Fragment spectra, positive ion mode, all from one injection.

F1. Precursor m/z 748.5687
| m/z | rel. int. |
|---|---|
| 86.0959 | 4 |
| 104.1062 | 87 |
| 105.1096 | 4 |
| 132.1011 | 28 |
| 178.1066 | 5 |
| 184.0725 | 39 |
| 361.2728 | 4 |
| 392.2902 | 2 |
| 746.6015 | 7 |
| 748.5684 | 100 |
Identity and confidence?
By mass alone: 104.1062 C5H14NO+. Commonly read as 104.1062 (choline), though other structures fit. Ranked ion formulas (unconfirmed): C42H79NNaO8+ (score 0.18, explains 88%). It comes off at 20.6 min.

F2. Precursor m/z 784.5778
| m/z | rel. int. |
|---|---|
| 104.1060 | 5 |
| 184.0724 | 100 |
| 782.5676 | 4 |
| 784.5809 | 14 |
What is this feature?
C44H83NO8P+; most likely C44H82NO8P as [M+H]+. No structure assigned. A better scan would help confirm this. (p = 0.74). It comes off at 20.7 min.
Fragment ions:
  104.1060 C5H14NO+
  784.5809 C44H83NO8P+ precursor

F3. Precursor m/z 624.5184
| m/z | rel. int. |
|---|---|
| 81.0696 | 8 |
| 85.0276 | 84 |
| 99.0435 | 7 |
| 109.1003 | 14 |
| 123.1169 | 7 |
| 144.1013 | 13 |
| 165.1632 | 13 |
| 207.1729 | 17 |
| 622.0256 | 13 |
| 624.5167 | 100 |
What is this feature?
Ranked ion formulas (unconfirmed): C37H70NO6+ (score 0.74, explains 91%). If C37H70NO6+: main product ions: 207.1729 C14H23O+, 165.1632 C12H21+, 123.1169 C9H15+, 109.1003 C8H13+, 99.0435 C5H7O2+, 85.0276 C4H5O2+, 81.0696 C6H9+. It comes off at 20.4 min.

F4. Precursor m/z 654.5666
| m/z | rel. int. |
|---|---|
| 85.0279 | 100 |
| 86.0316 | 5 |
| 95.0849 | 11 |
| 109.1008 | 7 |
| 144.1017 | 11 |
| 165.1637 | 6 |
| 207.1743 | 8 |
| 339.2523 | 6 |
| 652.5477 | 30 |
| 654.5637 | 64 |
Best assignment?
Ranked ion formulas (unconfirmed): C39H76NO6+ (score 0.77, explains 96%). If C39H76NO6+: fragment formulas: 339.2523 C20H35O4+, 207.1743 C14H23O+, 165.1637 C12H21+, 109.1008 C8H13+, 95.0849 C7H11+, 85.0279 C4H5O2+. It comes off at 21.0 min.

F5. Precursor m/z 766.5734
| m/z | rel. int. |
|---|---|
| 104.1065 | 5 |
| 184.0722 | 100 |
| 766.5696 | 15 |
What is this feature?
Composition C44H81NO7P+; not identified further. Class: Glycerophospholipids. A better scan would help confirm this. (p = 0.98). It comes off at 20.3 min.
Fragment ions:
  104.1065 C5H14NO+
  766.5696 C44H81NO7P+ precursor

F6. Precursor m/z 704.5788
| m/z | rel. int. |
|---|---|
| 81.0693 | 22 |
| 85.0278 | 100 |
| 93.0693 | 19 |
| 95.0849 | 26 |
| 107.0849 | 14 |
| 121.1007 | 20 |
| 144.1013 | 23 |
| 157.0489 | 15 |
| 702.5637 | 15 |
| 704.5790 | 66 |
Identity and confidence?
By mass alone: 121.1007 C9H13+, 107.0849 C8H11+, 95.0849 C7H11+, 93.0693 C7H9+, 85.0278 C4H5O2+, 81.0693 C6H9+. Ranked ion formulas (unconfirmed): C43H78NO6+ (score 0.42, explains 100%). It comes off at 20.9 min.

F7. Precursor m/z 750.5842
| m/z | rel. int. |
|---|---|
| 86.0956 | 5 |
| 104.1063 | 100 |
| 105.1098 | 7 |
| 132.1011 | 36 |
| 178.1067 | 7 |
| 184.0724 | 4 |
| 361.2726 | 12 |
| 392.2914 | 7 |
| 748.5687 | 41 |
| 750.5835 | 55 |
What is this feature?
C44H80NO8+; most likely C44H79NO8 as [M+H]+. No structure assigned. Class: Glycerolipids. (p = 0.85). It comes off at 20.9 min.
Fragment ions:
  86.0956 C5H12N+
  104.1063 C5H14NO+
  132.1011 C6H14NO2+
  178.1067 C7H16NO4+
  361.2726 C23H37O3+
  750.5835 C44H80NO8+ precursor

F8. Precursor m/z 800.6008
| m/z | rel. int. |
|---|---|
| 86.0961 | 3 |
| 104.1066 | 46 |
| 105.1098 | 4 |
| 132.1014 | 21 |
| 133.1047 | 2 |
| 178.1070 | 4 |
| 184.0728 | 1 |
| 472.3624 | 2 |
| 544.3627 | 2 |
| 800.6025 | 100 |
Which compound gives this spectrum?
Ion formula probably C48H82NO8+. It comes off at 21.1 min.
Fragment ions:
  86.0961 C5H12N+
  104.1066 C5H14NO+
  132.1014 C6H14NO2+
  178.1070 C7H16NO4+
  472.3624 C26H50NO6+
  544.3627 C32H50NO6+
  800.6025 C48H82NO8+ precursor

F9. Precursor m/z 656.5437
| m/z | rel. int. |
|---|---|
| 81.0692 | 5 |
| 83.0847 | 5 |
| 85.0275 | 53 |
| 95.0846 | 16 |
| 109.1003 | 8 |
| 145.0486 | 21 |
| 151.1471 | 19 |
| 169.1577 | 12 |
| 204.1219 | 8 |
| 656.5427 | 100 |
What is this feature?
By mass alone: 151.1471 C11H19+, 109.1003 C8H13+, 95.0846 C7H11+, 85.0275 C4H5O2+, 83.0847 C6H11+, 81.0692 C6H9+. It comes off at 20.4 min.

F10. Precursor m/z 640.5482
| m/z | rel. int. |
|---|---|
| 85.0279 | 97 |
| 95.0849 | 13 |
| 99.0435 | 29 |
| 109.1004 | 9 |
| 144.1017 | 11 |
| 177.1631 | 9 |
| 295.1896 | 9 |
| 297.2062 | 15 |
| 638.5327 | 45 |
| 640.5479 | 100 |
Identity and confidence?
Ranked ion formulas (unconfirmed): C38H74NO6+ (score 0.77, explains 97%). If C38H74NO6+: fragment formulas: 297.2062 C17H29O4+, 295.1896 C17H27O4+, 177.1631 C13H21+, 109.1004 C8H13+, 99.0435 C5H7O2+, 95.0849 C7H11+, 85.0279 C4H5O2+. It comes off at 20.7 min.

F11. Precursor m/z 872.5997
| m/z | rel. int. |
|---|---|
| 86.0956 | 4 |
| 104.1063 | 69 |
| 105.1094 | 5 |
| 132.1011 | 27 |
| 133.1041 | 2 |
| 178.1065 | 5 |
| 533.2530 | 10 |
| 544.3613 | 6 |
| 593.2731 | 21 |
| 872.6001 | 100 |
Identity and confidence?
Ion formula probably C54H82NO8+. It comes off at 20.5 min.
Fragment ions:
  86.0956 C5H12N+
  104.1063 C5H14NO+
  132.1011 C6H14NO2+
  178.1065 C7H16NO4+
  533.2530 C32H37O7+
  544.3613 C32H50NO6+
  872.6001 C54H82NO8+ precursor

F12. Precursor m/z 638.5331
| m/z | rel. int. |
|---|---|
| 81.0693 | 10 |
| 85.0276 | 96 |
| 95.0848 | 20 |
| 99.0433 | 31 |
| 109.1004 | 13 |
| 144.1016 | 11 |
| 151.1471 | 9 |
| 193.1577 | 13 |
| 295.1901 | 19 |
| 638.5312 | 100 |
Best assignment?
Ranked ion formulas (unconfirmed): C38H72NO6+ (score 0.69, explains 97%). If C38H72NO6+: fragment formulas: 295.1901 C17H27O4+, 193.1577 C13H21O+, 151.1471 C11H19+, 109.1004 C8H13+, 99.0433 C5H7O2+, 95.0848 C7H11+, 85.0276 C4H5O2+, 81.0693 C6H9+. It comes off at 20.6 min.

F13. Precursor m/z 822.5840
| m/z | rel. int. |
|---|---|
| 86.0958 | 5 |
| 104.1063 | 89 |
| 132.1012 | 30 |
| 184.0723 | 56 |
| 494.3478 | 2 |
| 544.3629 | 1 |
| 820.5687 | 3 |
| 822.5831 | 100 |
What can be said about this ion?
By mass alone: 104.1063 C5H14NO+, 86.0958 C5H12N+. Commonly read as 104.1063 (choline), though other structures fit. It comes off at 20.4 min.

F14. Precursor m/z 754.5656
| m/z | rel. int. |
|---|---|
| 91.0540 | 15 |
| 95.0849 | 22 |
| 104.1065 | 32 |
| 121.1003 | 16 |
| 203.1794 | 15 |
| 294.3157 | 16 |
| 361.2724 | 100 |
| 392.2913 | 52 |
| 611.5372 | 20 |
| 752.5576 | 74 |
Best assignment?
By mass alone: 121.1003 C9H13+, 104.1065 C5H14NO+, 95.0849 C7H11+, 91.0540 C7H7+. Commonly read as 104.1065 (choline), 91.0540 (benzyl or tropylium), though other structures fit. It comes off at 20.8 min.

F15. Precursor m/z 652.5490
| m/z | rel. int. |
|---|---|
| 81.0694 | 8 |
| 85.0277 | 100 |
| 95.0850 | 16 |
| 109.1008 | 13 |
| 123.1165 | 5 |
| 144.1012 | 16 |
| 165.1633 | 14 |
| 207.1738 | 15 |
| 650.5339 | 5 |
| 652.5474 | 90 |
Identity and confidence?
Ion formula probably C39H74NO6+. A better scan would help confirm this. (p = 0.73). It comes off at 20.8 min.
Fragment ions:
  81.0694 C6H9+
  85.0277 C4H5O2+
  95.0850 C7H11+
  109.1008 C8H13+
  123.1165 C9H15+
  144.1012 C7H14NO2+
  165.1633 C12H21+
  207.1738 C14H23O+
  652.5474 C39H74NO6+ precursor

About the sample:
Organism or sample type: Orbicella faveolata
Acquired on: impact II
Preparation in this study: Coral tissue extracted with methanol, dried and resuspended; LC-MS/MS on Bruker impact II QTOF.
Health: healthy (SCTLD absent)
Setting: ECA
Time: Fall
Material: coral tissue extract
Dataset: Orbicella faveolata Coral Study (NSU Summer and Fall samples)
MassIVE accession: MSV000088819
